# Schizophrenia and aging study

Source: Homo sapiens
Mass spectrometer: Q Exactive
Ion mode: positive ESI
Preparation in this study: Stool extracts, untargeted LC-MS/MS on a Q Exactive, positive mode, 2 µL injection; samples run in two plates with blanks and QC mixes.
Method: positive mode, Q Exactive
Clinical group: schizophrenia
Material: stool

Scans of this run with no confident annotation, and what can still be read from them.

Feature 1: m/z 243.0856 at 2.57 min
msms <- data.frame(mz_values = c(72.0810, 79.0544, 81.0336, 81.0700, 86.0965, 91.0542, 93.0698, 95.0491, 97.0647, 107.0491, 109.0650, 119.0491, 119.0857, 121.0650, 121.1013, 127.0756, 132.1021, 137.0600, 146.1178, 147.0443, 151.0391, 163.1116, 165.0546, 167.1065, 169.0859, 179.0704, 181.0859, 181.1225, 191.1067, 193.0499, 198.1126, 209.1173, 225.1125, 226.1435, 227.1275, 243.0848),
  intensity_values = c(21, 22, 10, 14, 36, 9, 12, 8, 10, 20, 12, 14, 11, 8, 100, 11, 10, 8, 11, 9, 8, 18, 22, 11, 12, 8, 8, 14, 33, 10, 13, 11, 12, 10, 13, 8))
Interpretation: Losses from the precursor: C2H2O3 to 169.0859. Fragments with one fitting formula: 137.0600 C8H9O2+, 127.0756 C7H11O2+, 121.0650 C8H9O+, 119.0857 C9H11+, 109.0650 C7H9O+, 107.0491 C7H7O+, 97.0647 C6H9O+, 95.0491 C6H7O+, 93.0698 C7H9+, 91.0542 C7H7+, 81.0700 C6H9+, 81.0336 C5H5O+, 79.0544 C6H7+, 72.0810 C4H10N+.

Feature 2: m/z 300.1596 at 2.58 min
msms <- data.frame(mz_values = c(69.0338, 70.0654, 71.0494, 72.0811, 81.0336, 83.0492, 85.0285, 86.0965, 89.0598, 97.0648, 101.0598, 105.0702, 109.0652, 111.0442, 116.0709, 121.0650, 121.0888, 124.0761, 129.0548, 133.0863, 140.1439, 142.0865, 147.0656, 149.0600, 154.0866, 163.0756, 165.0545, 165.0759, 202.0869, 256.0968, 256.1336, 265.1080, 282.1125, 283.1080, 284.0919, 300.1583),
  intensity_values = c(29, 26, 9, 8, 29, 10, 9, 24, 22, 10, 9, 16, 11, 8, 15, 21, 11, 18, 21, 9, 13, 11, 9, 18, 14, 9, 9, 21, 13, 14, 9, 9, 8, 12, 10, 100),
  ion = c("C4H5O+", "C4H8N+", "C4H7O+", "C4H10N+", "C5H5O+", "C5H7O+", "C4H5O2+", "C5H12N+", NA, "C6H9O+", "C5H9O2+", "C8H9+", "C7H9O+", "C6H7O2+", "C5H10NO2+", "C8H9O+", "C8H11N+•", "C7H10NO+", "C6H9O3+", NA, NA, "C7H12NO2+", NA, "C9H9O2+", "C8H12NO2+", "C10H11O2+", "C9H9O3+", NA, "C12H12NO2+ loss of C6H10O", "C15H14NO3+ loss of C3H8", "C16H18NO2+ loss of C2H4O", NA, NA, NA, NA, "C18H22NO3+ precursor"))
Interpretation: Ion formula probably C18H22NO3+.

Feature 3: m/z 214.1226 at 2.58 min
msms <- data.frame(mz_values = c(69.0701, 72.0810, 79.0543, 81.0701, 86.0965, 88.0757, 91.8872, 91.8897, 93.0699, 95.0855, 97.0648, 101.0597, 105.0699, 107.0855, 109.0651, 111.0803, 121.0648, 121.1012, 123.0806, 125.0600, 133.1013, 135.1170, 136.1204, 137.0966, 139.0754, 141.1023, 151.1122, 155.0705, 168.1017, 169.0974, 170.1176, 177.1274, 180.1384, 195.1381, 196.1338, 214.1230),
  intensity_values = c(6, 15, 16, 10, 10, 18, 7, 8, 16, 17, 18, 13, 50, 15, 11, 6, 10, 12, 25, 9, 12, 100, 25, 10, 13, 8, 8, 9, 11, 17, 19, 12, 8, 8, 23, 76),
  ion = c("C5H9+", "C4H10N+", "C6H7+", "C6H9+", NA, "C4H10NO+", NA, NA, "C7H9+", "C7H11+", "C6H9O+", NA, "C8H9+", "C8H11+", "C7H9O+", "C7H11O+", "C8H9O+ loss of C6H7N", "C9H13+ loss of C5H3NO", "C8H11O+ loss of C6H5N", NA, "C10H13+ loss of C4H3NO", NA, NA, "C9H13O+ loss of C5H3N", NA, NA, NA, NA, NA, NA, NA, NA, NA, NA, NA, "C14H16NO+ precursor"))
Interpretation: Ion C14H16NO+, likely [M+H]+ of C14H15NO; structure open.
